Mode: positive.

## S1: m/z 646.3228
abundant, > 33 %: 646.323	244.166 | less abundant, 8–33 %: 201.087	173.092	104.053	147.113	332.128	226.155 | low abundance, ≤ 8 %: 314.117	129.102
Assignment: [M+H]+ of C27H47N7O9S; probably CSCCC(NC(=O)C(C)NC(=O)C(N)CCC(=O)O)C(=O)NC(C)C(=O)N1CCCC1C(=O)NC(CCCCN)C(=O)O or a near isomer. (p = 0.74). RT = 174 s.
Candidates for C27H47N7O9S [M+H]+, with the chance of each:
- CSCCC(NC(=O)C(C)NC(=O)C(N)CCC(=O)O)C(=O)NC(C)C(=O)N1CCCC1C(=O)NC(CCCCN)C(=O)O, p=0.74
- other, p=0.26

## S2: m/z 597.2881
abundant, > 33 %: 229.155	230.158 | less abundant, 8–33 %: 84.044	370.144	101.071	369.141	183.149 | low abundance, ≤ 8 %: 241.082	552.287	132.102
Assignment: Main product ions: 229.155 C11H21N2O3+, 183.149 C10H19N2O+, 101.071 C4H9N2O+, 84.044 C4H6NO+. Tentative composition C26H41N6O10+. (p = 0.81). RT = 194 s

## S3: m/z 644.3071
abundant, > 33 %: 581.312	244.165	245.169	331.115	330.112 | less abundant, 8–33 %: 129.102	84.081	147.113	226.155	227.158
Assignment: Main product ions: 245.169 C12H25N2OS+, 244.165 C11H22N3O3+, 129.102 C6H13N2O+. C27H46N7O9S+; most likely C27H45N7O9S as [M+H]+. No structure assigned. (p = 0.76). RT = 185 s.
Candidates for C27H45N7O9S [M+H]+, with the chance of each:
- CC(NC(=O)C1CCC(=O)N1)C(=O)NC(CCS(C)=O)C(=O)NC(C)C(=O)N1CCCC1C(=O)NC(CCCCN)C(=O)O (in silico), p=0.12
- other, p=0.88

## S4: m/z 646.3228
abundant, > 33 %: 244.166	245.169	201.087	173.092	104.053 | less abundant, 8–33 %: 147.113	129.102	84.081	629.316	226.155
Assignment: Assigned ions: 244.166 C11H22N3O3+, 173.092 C7H13N2O3+, 104.053 C4H10NS+. [M+H]+ of C27H47N7O9S; probably CSCCC(NC(=O)C(C)NC(=O)C(N)CCC(=O)O)C(=O)NC(C)C(=O)N1CCCC1C(=O)NC(CCCCN)C(=O)O or a near isomer. (p = 0.71). RT = 174 s.
Candidates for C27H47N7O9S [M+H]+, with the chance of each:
- CSCCC(NC(=O)C(C)NC(=O)C(N)CCC(=O)O)C(=O)NC(C)C(=O)N1CCCC1C(=O)NC(CCCCN)C(=O)O, p=0.71
- other, p=0.29

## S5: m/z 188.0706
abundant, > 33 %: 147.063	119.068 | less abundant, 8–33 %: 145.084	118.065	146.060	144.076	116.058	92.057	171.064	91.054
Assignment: Mass differences fit C2H2O to 146.060. Fragments: 146.060 C9H8NO+, 118.065 C8H8N+, 91.054 C7H7+. Ion formula C11H10NO2+; adduct and structure open. Some main peaks are unassigned, so the spectrum may be mixed. RT = 177 s

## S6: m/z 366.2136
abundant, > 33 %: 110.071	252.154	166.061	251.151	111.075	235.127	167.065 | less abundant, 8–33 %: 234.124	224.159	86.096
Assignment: Tentatively CCC(C)C(N)C(=O)NC(Cc1cnc[nH]1)C(=O)N1CCCC1C(=O)O or a related isomer (C17H27N5O4, [M+H]+). (p = 0.52). RT = 208 s.
Candidates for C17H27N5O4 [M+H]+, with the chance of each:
- CCC(C)C(N)C(=O)NC(Cc1cnc[nH]1)C(=O)N1CCCC1C(=O)O, p=0.29
- CC(C)CC(N)C(=O)NC(Cc1cnc[nH]1)C(=O)N1CCCC1C(=O)O, p=0.03
- other, p=0.68

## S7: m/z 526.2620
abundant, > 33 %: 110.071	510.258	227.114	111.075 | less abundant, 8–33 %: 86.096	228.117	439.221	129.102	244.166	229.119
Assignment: Fragment formulas: 227.114 C9H15N4O3+, 110.071 C5H8N3+. Tentatively CC(C)CC(NC(=O)CNC(=O)C(N)CCC(=O)O)C(=O)NC(Cc1cnc[nH]1)C(=O)NC(C)C(=O)O or a related isomer (C22H35N7O8, [M+H]+). (p = 0.51). RT = 185 s.
Candidates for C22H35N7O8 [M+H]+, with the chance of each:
- CC(C)CC(NC(=O)CNC(=O)C(N)CCC(=O)O)C(=O)NC(Cc1cnc[nH]1)C(=O)NC(C)C(=O)O, p=0.15
- other, p=0.85

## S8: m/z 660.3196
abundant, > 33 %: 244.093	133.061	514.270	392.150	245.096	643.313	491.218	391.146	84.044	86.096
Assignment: C27H46N7O12+; most likely C27H45N7O12 as [M+H]+. No structure assigned. Likely class: Polypeptides. A better scan would help confirm this. (p = 0.92). RT = 191 s

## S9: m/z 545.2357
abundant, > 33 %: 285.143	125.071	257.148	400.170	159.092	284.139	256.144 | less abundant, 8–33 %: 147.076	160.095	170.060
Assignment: Assigned ions: 284.139 C16H18N3O2+, 159.092 C10H11N2+, 125.071 C6H9N2O+. Tentative composition C25H33N6O8+. (p = 0.69). RT = 206 s

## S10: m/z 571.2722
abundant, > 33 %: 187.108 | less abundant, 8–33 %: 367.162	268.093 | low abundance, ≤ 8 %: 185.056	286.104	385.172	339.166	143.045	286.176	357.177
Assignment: C24H39N6O10+; most likely C24H38N6O10 as [M+H]+. No structure assigned. (p = 0.83). RT = 186 s

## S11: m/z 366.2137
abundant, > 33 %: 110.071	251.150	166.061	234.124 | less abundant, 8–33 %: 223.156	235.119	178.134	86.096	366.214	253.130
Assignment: Main product ions: 251.150 C12H19N4O2+, 235.119 C11H15N4O2+, 234.124 C12H16N3O2+, 223.156 C11H19N4O+, 166.061 C7H8N3O2+, 110.071 C5H8N3+. Tentatively CC(C)CC(N)C(=O)NC(Cc1cnc[nH]1)C(=O)N1CCCC1C(=O)O or a related isomer (C17H27N5O4, [M+H]+). (p = 0.53). RT = 201 s.
Candidates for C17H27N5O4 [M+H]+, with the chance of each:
- CC(C)CC(N)C(=O)NC(Cc1cnc[nH]1)C(=O)N1CCCC1C(=O)O, p=0.39
- CCC(C)C(N)C(=O)NC(Cc1cnc[nH]1)C(=O)N1CCCC1C(=O)O, p=0.17
- other, p=0.44

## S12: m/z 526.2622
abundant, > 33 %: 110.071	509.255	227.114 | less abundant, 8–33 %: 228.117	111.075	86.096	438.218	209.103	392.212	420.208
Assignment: Assigned ions: 227.114 C9H15N4O3+, 110.071 C5H8N3+, 86.096 C5H12N+. Tentatively CC(C)CC(NC(=O)CNC(=O)C(N)CCC(=O)O)C(=O)NC(Cc1cnc[nH]1)C(=O)NC(C)C(=O)O or a related isomer (C22H35N7O8, [M+H]+). (p = 0.52). RT = 179 s.
Candidates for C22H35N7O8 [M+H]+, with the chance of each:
- CC(C)CC(NC(=O)CNC(=O)C(N)CCC(=O)O)C(=O)NC(Cc1cnc[nH]1)C(=O)NC(C)C(=O)O, p=0.11
- other, p=0.89

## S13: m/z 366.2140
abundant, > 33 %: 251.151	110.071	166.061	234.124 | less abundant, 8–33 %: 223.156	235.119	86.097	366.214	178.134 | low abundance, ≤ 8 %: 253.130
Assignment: Assigned ions: 251.151 C12H19N4O2+, 166.061 C7H8N3O2+, 110.071 C5H8N3+. Tentatively CC(C)CC(N)C(=O)NC(Cc1cnc[nH]1)C(=O)N1CCCC1C(=O)O or a related isomer (C17H27N5O4, [M+H]+). (p = 0.53). RT = 205 s.
Candidates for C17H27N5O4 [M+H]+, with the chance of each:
- CC(C)CC(N)C(=O)NC(Cc1cnc[nH]1)C(=O)N1CCCC1C(=O)O, p=0.39
- CCC(C)C(N)C(=O)NC(Cc1cnc[nH]1)C(=O)N1CCCC1C(=O)O, p=0.17
- other, p=0.44

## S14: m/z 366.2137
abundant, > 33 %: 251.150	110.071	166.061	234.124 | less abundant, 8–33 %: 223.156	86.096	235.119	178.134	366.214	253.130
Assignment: Fragment formulas: 251.150 C12H19N4O2+, 234.124 C12H16N3O2+, 223.156 C11H19N4O+, 166.061 C7H8N3O2+, 110.071 C5H8N3+, 86.096 C5H12N+. Tentatively CC(C)CC(N)C(=O)NC(Cc1cnc[nH]1)C(=O)N1CCCC1C(=O)O or a related isomer (C17H27N5O4, [M+H]+). (p = 0.53). RT = 211 s.
Candidates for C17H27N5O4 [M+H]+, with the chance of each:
- CC(C)CC(N)C(=O)NC(Cc1cnc[nH]1)C(=O)N1CCCC1C(=O)O, p=0.39
- CCC(C)C(N)C(=O)NC(Cc1cnc[nH]1)C(=O)N1CCCC1C(=O)O, p=0.17
- other, p=0.44

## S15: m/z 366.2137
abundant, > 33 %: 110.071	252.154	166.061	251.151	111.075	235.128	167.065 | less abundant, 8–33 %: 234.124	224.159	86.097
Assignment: Fragment formulas: 251.151 C12H19N4O2+, 166.061 C7H8N3O2+, 110.071 C5H8N3+. Tentatively CCC(C)C(N)C(=O)NC(Cc1cnc[nH]1)C(=O)N1CCCC1C(=O)O or a related isomer (C17H27N5O4, [M+H]+). (p = 0.52). RT = 212 s.
Candidates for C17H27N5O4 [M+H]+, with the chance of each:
- CCC(C)C(N)C(=O)NC(Cc1cnc[nH]1)C(=O)N1CCCC1C(=O)O, p=0.29
- CC(C)CC(N)C(=O)NC(Cc1cnc[nH]1)C(=O)N1CCCC1C(=O)O, p=0.03
- other, p=0.68

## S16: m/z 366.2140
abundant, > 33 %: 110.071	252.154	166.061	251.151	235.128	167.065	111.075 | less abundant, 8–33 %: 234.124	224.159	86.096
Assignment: Main product ions: 251.151 C12H19N4O2+, 234.124 C12H16N3O2+, 166.061 C7H8N3O2+, 110.071 C5H8N3+, 86.096 C5H12N+. Tentatively CCC(C)C(N)C(=O)NC(Cc1cnc[nH]1)C(=O)N1CCCC1C(=O)O or a related isomer (C17H27N5O4, [M+H]+). (p = 0.52). RT = 205 s.
Candidates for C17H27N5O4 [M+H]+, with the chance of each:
- CCC(C)C(N)C(=O)NC(Cc1cnc[nH]1)C(=O)N1CCCC1C(=O)O, p=0.29
- CC(C)CC(N)C(=O)NC(Cc1cnc[nH]1)C(=O)N1CCCC1C(=O)O, p=0.03
- other, p=0.68

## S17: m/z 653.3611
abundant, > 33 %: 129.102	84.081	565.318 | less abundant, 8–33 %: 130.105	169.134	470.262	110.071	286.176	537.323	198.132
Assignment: C29H49N8O9+; most likely C29H48N8O9 as [M+H]+. No structure assigned. Likely class: Polypeptides. A better scan would help confirm this. (p = 0.92). RT = 209 s

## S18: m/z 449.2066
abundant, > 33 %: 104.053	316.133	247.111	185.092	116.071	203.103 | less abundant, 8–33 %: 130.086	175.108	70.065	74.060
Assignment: Tentatively CSCCC(NC(=O)C(NC(=O)C(N)C(C)O)C(C)O)C(=O)N1CCCC1C(=O)O or a related isomer (C18H32N4O7S, [M+H]+). (p = 0.55). RT = 208 s.
Candidates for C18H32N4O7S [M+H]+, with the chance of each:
- CSCCC(NC(=O)C(NC(=O)C(N)C(C)O)C(C)O)C(=O)N1CCCC1C(=O)O, p=0.55
- other, p=0.45

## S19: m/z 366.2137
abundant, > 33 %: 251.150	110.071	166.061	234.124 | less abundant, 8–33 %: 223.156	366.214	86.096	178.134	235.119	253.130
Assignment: Peaks explained: 251.150 C12H19N4O2+, 234.124 C12H16N3O2+, 166.061 C7H8N3O2+, 110.071 C5H8N3+. Tentatively CC(C)CC(N)C(=O)NC(Cc1cnc[nH]1)C(=O)N1CCCC1C(=O)O or a related isomer (C17H27N5O4, [M+H]+). (p = 0.53). RT = 195 s.
Candidates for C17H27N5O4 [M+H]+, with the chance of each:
- CC(C)CC(N)C(=O)NC(Cc1cnc[nH]1)C(=O)N1CCCC1C(=O)O, p=0.39
- CCC(C)C(N)C(=O)NC(Cc1cnc[nH]1)C(=O)N1CCCC1C(=O)O, p=0.17
- other, p=0.44

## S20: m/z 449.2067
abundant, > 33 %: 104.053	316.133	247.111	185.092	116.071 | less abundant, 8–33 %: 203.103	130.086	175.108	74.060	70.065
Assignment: Tentatively CSCCC(NC(=O)C(NC(=O)C(N)C(C)O)C(C)O)C(=O)N1CCCC1C(=O)O or a related isomer (C18H32N4O7S, [M+H]+). (p = 0.55). RT = 204 s.
Candidates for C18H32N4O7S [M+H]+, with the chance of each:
- CSCCC(NC(=O)C(NC(=O)C(N)C(C)O)C(C)O)C(=O)N1CCCC1C(=O)O, p=0.55
- other, p=0.45

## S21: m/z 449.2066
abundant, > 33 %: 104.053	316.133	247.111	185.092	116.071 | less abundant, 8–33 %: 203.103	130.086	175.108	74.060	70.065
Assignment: Fragments: 316.133 C13H22N3O4S+, 247.111 C10H19N2O3S+, 104.053 C4H10NS+. Tentatively CSCCC(NC(=O)C(NC(=O)C(N)C(C)O)C(C)O)C(=O)N1CCCC1C(=O)O or a related isomer (C18H32N4O7S, [M+H]+). (p = 0.55). RT = 211 s.
Candidates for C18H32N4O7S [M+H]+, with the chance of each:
- CSCCC(NC(=O)C(NC(=O)C(N)C(C)O)C(C)O)C(=O)N1CCCC1C(=O)O, p=0.55
- other, p=0.45

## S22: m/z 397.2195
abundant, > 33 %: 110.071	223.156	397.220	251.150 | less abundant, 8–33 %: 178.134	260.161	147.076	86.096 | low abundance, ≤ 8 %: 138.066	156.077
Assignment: Fragments: 251.150 C12H19N4O2+, 223.156 C11H19N4O+, 110.071 C5H8N3+. Tentatively CCC(C)C(NC(=O)C(N)Cc1cnc[nH]1)C(=O)NC(CCC(N)=O)C(=O)O or a related isomer (C17H28N6O5, [M+H]+). (p = 0.52). RT = 202 s.
Candidates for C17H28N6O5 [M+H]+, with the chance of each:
- CCC(C)C(NC(=O)C(N)Cc1cnc[nH]1)C(=O)NC(CCC(N)=O)C(=O)O, p=0.09
- CC(C)CC(NC(=O)C(N)Cc1cnc[nH]1)C(=O)NC(CCC(N)=O)C(=O)O, p=0.09
- other, p=0.82

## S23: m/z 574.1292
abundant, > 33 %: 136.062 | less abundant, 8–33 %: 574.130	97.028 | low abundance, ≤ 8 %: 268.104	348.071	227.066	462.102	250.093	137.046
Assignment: Fragments: 268.104 C10H14N5O4+, 227.066 C9H11N2O5+, 136.062 C5H6N5+, 97.028 C5H5O2+. C19H25N7O12P+; most likely C19H24N7O12P as [M+H]+. No structure assigned. (p = 0.99). RT = 171 s.
Candidates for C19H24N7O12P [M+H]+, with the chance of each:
- Nc1ncnc2c1ncn2C1OC(CO)C(OP(=O)(O)OCC2OC(n3ccc(=O)[nH]c3=O)C(O)C2O)C1O, p=0.25
- Uridylyladenosine, Nc1ncnc2c1ncn2C1OC(COP(=O)(O)OC2C(CO)OC(n3ccc(=O)[nH]c3=O)C2O)C(O)C1O, p=0.17
- other, p=0.58

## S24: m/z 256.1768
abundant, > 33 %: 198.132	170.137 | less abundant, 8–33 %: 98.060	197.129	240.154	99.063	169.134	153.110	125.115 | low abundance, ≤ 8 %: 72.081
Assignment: Ion formula C11H22N5O2+; adduct and structure open. A better scan would help confirm this. Some main peaks are unassigned, so the spectrum may be mixed. RT = 172 s

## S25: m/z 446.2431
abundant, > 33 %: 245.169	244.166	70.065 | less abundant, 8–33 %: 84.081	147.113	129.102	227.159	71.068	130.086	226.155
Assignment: Fragments: 244.166 C11H22N3O3+, 84.081 C5H10N+, 70.065 C4H8N+. C19H36N5O5S+; most likely C19H35N5O5S as [M+H]+. No structure assigned. (p = 0.96). RT = 186 s.
Candidates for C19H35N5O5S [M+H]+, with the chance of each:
- CSCCC(N)C(=O)NC(C)C(=O)N1CCCC1C(=O)NC(CCCCN)C(=O)O (in silico), p=0.23
- other, p=0.77

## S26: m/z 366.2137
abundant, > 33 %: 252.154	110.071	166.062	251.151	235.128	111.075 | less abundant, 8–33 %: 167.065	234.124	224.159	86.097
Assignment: Main product ions: 166.062 C7H8N3O2+, 110.071 C5H8N3+. Ion formula C17H28N5O4+; adduct and structure open. (p = 0.98). RT = 215 s

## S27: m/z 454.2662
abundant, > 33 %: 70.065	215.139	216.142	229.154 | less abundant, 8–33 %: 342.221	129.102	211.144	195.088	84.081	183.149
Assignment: Assigned ions: 215.139 C10H19N2O3+, 70.065 C4H8N+. C21H36N5O6+; most likely C21H35N5O6 as [M+H]+. No structure assigned. (p = 0.82). RT = 213 s

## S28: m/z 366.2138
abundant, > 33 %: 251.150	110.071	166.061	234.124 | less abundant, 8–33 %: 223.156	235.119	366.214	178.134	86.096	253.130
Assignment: Main product ions: 251.150 C12H19N4O2+, 110.071 C5H8N3+. Tentatively CC(C)CC(N)C(=O)NC(Cc1cnc[nH]1)C(=O)N1CCCC1C(=O)O or a related isomer (C17H27N5O4, [M+H]+). (p = 0.53). RT = 198 s.
Candidates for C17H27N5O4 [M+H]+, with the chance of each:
- CC(C)CC(N)C(=O)NC(Cc1cnc[nH]1)C(=O)N1CCCC1C(=O)O, p=0.39
- CCC(C)C(N)C(=O)NC(Cc1cnc[nH]1)C(=O)N1CCCC1C(=O)O, p=0.17
- other, p=0.44

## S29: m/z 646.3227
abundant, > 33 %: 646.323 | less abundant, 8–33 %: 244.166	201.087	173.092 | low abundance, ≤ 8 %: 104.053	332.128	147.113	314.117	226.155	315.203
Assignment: Fragment formulas: 244.166 C11H22N3O3+, 226.155 C11H20N3O2+, 201.087 C8H13N2O4+, 173.092 C7H13N2O3+, 147.113 C6H15N2O2+, 104.053 C4H10NS+. [M+H]+ of C27H47N7O9S; probably CSCCC(NC(=O)C(C)NC(=O)C(N)CCC(=O)O)C(=O)NC(C)C(=O)N1CCCC1C(=O)NC(CCCCN)C(=O)O or a near isomer. Likely class: Polypeptides. (p = 0.74). RT = 179 s.
Candidates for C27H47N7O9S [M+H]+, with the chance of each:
- CSCCC(NC(=O)C(C)NC(=O)C(N)CCC(=O)O)C(=O)NC(C)C(=O)N1CCCC1C(=O)NC(CCCCN)C(=O)O, p=0.74
- other, p=0.26

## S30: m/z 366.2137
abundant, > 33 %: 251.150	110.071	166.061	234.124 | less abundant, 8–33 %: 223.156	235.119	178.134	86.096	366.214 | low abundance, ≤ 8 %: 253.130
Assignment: Assigned ions: 251.150 C12H19N4O2+, 234.124 C12H16N3O2+, 166.061 C7H8N3O2+, 110.071 C5H8N3+. Tentatively CC(C)CC(N)C(=O)NC(Cc1cnc[nH]1)C(=O)N1CCCC1C(=O)O or a related isomer (C17H27N5O4, [M+H]+). (p = 0.53). RT = 215 s.
Candidates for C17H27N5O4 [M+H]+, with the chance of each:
- CC(C)CC(N)C(=O)NC(Cc1cnc[nH]1)C(=O)N1CCCC1C(=O)O, p=0.39
- CCC(C)C(N)C(=O)NC(Cc1cnc[nH]1)C(=O)N1CCCC1C(=O)O, p=0.17
- other, p=0.44

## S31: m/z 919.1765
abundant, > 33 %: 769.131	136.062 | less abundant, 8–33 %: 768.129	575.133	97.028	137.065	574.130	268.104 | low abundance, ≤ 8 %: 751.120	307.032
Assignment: Assigned ions: 136.062 C5H6N5+, 97.028 C5H5O2+. Tentatively Nc1nc2c(ncn2C2OC(COP(=O)(O)OC3C(COP(=O)(O)OC4C(CO)OC(n5cnc6c(N)ncnc65)C4O)OC(n4ccc(=O)[nH]c4=O)C3O)C(O)C2O)c(=O)[nH]1 or a related isomer (C29H36N12O19P2, [M+H]+). (p = 0.52). RT = 183 s.
Candidates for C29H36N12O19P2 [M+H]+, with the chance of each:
- Nc1nc2c(ncn2C2OC(COP(=O)(O)OC3C(COP(=O)(O)OC4C(CO)OC(n5cnc6c(N)ncnc65)C4O)OC(n4ccc(=O)[nH]c4=O)C3O)C(O)C2O)c(=O)[nH]1, p=0.21
- other, p=0.79

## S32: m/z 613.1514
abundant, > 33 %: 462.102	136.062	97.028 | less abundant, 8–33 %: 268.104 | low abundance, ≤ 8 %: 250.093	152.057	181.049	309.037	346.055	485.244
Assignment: Fragments: 268.104 C10H14N5O4+, 136.062 C5H6N5+, 97.028 C5H5O2+. C20H26N10O11P+; most likely C20H25N10O11P as [M+H]+. No structure assigned. (p = 0.93). RT = 186 s.
Candidates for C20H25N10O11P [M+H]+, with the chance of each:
- Nc1nc2c(ncn2C2OC(CO)C(OP(=O)(O)OCC3OC(n4cnc5c(N)ncnc54)C(O)C3O)C2O)c(=O)[nH]1, p=0.14
- Nc1nc2c(ncn2C2OC(CO)C(O)C2OP(=O)(O)OCC2OC(n3cnc4c(N)ncnc43)C(O)C2O)c(=O)[nH]1, p=0.10
- Nc1nc2c(ncn2C2OC(COP(=O)(O)OC3C(CO)OC(n4cnc5c(N)ncnc54)C3O)C(O)C2O)c(=O)[nH]1, p=0.08
- other, p=0.68

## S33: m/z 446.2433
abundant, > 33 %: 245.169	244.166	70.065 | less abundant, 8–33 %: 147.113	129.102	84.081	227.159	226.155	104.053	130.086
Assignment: Peaks explained: 244.166 C11H22N3O3+, 70.065 C4H8N+. C19H36N5O5S+; most likely C19H35N5O5S as [M+H]+. No structure assigned. (p = 0.99). RT = 182 s.
Candidates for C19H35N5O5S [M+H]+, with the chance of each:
- CSCCC(N)C(=O)NC(C)C(=O)N1CCCC1C(=O)NC(CCCCN)C(=O)O (in silico), p=0.11
- other, p=0.89

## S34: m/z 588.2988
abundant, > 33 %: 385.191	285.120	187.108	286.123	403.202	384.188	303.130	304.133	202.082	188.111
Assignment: Fragments: 286.123 C20H16NO+, 285.120 C11H17N4O5+, 187.108 C8H15N2O3+. C24H42N7O10+; most likely C24H41N7O10 as [M+H]+. No structure assigned. (p = 0.81). RT = 191 s

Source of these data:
Organism: Bifidobacterium longum
Instrument: Orbitrap Fusion Lumos
Preparation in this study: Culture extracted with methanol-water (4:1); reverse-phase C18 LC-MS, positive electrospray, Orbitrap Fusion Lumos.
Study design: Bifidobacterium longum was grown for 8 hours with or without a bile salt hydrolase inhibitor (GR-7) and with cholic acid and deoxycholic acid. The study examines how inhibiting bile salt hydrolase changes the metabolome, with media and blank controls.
Time: 8 hours
Extract: methanol-water (4:1)
Method: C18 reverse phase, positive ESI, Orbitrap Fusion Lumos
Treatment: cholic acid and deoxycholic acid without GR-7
Material: culture
Data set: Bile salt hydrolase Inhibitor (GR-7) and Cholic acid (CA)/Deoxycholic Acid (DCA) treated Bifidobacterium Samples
Tags: Bifidobacterium, Bile Acids, GR-7
